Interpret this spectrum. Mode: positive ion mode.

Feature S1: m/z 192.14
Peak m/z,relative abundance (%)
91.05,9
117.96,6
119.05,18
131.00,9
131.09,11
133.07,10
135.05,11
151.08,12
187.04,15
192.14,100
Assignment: The ion is C12H18NO+. A better scan would help confirm this. Retention 4.7 min.

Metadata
Organism or sample type: Homo sapiens
Acquired on: maXis
Preparation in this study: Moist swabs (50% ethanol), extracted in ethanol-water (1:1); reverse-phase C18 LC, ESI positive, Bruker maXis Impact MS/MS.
Extract: ethanol-water (1:1)
Material: skin swab
Method: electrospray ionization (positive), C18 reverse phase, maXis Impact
Clinical group: healthy
Study: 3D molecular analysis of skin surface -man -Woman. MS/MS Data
